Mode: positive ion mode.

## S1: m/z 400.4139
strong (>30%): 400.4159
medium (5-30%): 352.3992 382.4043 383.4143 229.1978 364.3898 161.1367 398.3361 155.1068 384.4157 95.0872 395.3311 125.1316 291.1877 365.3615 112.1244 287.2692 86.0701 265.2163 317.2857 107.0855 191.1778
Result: Tentative composition C25H54NO2+. A better scan would help confirm this. Eluted at 7.8 min.

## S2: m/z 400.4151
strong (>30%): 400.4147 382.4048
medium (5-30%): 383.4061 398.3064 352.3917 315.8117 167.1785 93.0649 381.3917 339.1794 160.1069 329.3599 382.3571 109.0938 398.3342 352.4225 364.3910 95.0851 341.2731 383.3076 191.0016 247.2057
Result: Tentative composition C25H54NO2+. Eluted at 7.8 min.

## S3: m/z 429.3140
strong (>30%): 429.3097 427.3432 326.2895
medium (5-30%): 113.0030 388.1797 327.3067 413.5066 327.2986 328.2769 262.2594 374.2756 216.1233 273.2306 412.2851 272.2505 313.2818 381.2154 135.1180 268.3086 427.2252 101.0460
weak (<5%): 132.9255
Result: Precursor loses NH3 to 412.2851. Fragments with one fitting formula: 135.1180 C10H15+. Eluted at 7.8 min.

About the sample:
Sample origin: Homo sapiens
MS platform: maXis
Method: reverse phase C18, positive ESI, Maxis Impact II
Material: skin swab, armpit
Time: Week 7
Clinical group: healthy
Study: Lululemon clothes study
